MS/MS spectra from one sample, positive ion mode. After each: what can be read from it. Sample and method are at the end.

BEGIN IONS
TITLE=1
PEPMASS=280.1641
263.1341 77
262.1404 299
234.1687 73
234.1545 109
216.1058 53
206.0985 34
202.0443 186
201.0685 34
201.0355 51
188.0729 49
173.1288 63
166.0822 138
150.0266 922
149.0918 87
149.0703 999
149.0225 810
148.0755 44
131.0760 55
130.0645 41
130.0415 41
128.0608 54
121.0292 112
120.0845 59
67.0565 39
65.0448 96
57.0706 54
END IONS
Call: Tentative composition C14H22N3O3+. This ion alone may not settle the call. It comes off at 8.8 min.
Assigned peaks: 173.1288 = C8H17N2O2+; 149.0918 = C5H13N2O3+; 149.0703 = C8H9N2O+; 148.0755 = C9H10NO+; 130.0645 = C9H8N+; 121.0292 = C7H5O2+; 57.0706 = C4H9+

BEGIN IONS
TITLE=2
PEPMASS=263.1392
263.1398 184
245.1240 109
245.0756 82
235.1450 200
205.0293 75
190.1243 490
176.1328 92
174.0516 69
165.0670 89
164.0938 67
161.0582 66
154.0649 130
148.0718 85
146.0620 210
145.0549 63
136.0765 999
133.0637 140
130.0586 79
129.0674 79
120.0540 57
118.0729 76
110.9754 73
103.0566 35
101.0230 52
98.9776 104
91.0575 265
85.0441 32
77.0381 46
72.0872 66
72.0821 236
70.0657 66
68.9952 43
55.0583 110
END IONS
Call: C14H19N2O3+; most likely C14H18N2O3 as [M+H]+. No structure assigned. Likely class: Carboxylic acids and derivatives. It comes off at 8.9 min.
Assigned peaks: 263.1398 = precursor; 235.1450 = C13H19N2O2+ (loss of CO); 190.1243 = C12H16NO+ (loss of C2H3NO2); 165.0670 = C8H9N2O2+ (loss of C6H10O); 154.0649 = C11H8N+; 136.0765 = C8H10NO+; 101.0230 = C4H5O3+; 77.0381 = C6H5+; 70.0657 = C4H8N+

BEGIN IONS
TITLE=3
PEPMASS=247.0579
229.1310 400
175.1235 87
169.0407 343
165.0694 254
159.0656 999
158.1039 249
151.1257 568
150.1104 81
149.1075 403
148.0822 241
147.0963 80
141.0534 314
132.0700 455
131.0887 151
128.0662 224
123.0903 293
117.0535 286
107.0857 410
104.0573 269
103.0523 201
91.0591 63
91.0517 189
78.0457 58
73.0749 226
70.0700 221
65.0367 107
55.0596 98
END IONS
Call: Small ions: 107.0857 C8H11+. Formula: undetermined. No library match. It comes off at 8.9 min.

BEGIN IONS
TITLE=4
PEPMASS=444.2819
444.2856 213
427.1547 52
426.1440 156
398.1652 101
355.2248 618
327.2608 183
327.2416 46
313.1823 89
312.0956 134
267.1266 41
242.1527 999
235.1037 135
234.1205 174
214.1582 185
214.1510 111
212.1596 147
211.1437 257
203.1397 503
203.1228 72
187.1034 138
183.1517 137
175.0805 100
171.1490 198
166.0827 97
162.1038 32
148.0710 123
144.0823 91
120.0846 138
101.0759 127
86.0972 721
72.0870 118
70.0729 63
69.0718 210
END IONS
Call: Tentative composition C20H38N5O6+. It comes off at 8.9 min.
Assigned peaks: 444.2856 = precursor; 355.2248 = C18H31N2O5+ (loss of C2H7N3O); 235.1037 = C7H15N4O5+; 234.1205 = C7H16N5O4+; 214.1582 = C15H20N+; 211.1437 = C11H19N2O2+; 203.1397 = C9H19N2O3+; 171.1490 = C9H19N2O+; 166.0827 = C4H12N3O4+; 148.0710 = C4H10N3O3+; 86.0972 = C5H12N+
Chance of each structure for C20H37N5O6 [M+H]+: CCC(C)C(NC(=O)CNC(=O)C(C)N)C(=O)NC(CC(C)C)C(=O)NC(C)C(=O)O 0.13; none of these 0.87

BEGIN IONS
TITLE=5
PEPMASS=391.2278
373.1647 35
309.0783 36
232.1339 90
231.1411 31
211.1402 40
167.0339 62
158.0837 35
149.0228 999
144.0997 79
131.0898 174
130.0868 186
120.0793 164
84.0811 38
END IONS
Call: Tentative composition C17H32N3O7+. The selected precursor is its M+1 isotope peak. It comes off at 8.9 min.

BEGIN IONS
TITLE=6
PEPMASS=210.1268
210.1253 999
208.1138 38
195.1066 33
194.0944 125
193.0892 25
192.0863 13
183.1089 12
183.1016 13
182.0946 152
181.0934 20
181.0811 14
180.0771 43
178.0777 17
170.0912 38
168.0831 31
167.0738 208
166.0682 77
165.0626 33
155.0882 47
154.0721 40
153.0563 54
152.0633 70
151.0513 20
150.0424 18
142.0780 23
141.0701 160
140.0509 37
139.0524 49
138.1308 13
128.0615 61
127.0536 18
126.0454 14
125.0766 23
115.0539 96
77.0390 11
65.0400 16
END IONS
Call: Small ions: 141.0701 C11H9+, 115.0539 C9H7+, 77.0390 C6H5+. Formula: undetermined. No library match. It comes off at 9.0 min.

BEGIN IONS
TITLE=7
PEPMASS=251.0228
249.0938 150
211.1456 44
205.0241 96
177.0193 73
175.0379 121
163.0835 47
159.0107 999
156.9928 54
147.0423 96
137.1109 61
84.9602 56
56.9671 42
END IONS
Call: Ranked ion formulas (unconfirmed): C9H7N4O3S+ (score 0.14, explains 46%). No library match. It comes off at 9.0 min.

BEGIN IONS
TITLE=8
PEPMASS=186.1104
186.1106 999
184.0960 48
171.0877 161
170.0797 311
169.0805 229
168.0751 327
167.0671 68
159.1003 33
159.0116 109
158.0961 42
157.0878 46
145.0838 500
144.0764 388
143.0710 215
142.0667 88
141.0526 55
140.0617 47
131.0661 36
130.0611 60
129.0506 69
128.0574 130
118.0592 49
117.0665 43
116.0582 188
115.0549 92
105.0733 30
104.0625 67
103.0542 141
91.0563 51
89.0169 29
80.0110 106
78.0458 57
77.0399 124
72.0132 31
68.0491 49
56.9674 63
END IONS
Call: The ion is C12H13N2+. The selected precursor is its M+1 isotope peak. It comes off at 9.0 min.

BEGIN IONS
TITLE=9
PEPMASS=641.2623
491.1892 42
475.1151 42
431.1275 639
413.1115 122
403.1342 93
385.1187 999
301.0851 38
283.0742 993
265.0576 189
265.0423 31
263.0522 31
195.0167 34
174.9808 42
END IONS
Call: Ranked ion formulas (unconfirmed): C32H41N4O8S+ (score 0.11, explains 100%). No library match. It comes off at 9.0 min.

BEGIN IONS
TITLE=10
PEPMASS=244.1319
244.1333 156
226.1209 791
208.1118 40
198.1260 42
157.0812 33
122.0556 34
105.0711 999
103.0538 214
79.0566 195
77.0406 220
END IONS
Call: Precursor loses H2O to 226.1209. Small ions: 105.0711 C8H9+, 103.0538 C8H7+. Formula: undetermined. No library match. It comes off at 9.0 min.

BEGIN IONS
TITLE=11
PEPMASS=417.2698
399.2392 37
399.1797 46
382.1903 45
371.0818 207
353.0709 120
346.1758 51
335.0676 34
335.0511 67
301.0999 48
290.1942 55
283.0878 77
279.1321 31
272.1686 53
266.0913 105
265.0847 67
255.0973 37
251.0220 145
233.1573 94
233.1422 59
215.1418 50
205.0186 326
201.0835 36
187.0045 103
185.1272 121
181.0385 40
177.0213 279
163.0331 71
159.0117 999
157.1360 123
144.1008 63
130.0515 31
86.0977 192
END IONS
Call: Tentative composition C19H37N4O6+. This ion alone may not settle the call. Much of the strong signal is not assigned to this ion. It comes off at 9.0 min.

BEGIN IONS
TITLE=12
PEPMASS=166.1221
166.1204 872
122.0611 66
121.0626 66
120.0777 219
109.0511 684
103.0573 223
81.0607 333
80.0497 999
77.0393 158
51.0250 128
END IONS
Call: Small ions: 122.0611 C7H8NO+, 80.0497 C5H6N+, 77.0393 C6H5+. Formula: undetermined. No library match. It comes off at 9.0 min.

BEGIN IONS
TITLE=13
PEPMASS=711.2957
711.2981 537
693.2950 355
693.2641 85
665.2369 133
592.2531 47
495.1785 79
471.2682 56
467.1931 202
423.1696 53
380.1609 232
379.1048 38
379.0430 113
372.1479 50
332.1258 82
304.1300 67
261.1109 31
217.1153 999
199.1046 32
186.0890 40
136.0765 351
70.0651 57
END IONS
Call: Small ions: 136.0765 C8H10NO+, 70.0651 C4H8N+. Formula: undetermined. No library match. It comes off at 9.1 min.

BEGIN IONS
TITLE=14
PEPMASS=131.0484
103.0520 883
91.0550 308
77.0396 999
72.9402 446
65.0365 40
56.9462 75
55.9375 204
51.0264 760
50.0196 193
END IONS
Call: Tentative composition C9H7O+. The call may need more than this one scan. It comes off at 9.1 min.

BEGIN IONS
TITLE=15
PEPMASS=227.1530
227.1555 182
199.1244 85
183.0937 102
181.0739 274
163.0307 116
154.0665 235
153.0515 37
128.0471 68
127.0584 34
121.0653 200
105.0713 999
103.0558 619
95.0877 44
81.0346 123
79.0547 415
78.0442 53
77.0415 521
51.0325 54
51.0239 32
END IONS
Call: Tentative composition C15H19N2+. The call may need more than this one scan. Much of the strong signal is not assigned to this ion. It comes off at 9.1 min.

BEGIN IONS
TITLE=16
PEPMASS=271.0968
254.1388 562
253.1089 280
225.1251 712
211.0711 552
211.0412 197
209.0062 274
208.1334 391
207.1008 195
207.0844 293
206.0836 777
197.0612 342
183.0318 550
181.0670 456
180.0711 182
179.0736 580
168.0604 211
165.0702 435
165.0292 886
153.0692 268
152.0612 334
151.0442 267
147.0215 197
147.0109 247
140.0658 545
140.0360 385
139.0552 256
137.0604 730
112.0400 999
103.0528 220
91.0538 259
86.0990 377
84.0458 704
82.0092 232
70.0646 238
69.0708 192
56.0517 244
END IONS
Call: Precursor loses C5H8O4 to 139.0552. Small ions: 112.0400 C5H6NO2+, 91.0538 C7H7+, 70.0646 C4H8N+, 69.0708 C5H9+. Formula: undetermined. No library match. It comes off at 9.1 min.

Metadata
Source given for the study: vinegar
Instrument: Agilent 5977B,  TripleTOF5600
Material: commercial vinegar
Study: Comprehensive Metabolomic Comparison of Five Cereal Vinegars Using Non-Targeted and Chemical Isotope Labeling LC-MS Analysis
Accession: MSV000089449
